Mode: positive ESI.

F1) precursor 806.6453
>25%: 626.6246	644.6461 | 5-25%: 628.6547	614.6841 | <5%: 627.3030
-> Likely formula C48H87NO8 ([M+H]+, ion C48H88NO8+). This scan alone may not settle the call. Eluted at 58.2 min.
Peak formulas, by exact mass: m/z 626.6246 C43H80NO+ loss of C5H8O7

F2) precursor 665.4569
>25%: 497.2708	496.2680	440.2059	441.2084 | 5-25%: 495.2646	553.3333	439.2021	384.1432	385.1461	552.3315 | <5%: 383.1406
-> Best ion formula, uncertain: C42H64O4P+. The selected precursor is its M+2 isotope peak. Eluted at 58.4 min.

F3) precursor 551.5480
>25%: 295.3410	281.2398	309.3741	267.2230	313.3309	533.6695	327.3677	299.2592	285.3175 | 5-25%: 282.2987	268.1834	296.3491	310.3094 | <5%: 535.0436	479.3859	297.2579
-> The ion is C35H71N2O2+. This scan alone may not settle the call. Some main peaks are unassigned, so the spectrum may be mixed. Eluted at 58.1 min.

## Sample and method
Species: Mus musculus
MS platform: LTQ Orbitrap Velos
Study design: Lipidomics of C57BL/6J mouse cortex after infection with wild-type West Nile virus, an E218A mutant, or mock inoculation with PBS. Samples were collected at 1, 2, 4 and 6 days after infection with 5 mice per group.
Extract: MPLEx chloroform/methanol, lipid phase
Time: 6 days
Treatment: wild-type West Nile virus
Material: brain cortex
Strain: C57BL/6J
Method: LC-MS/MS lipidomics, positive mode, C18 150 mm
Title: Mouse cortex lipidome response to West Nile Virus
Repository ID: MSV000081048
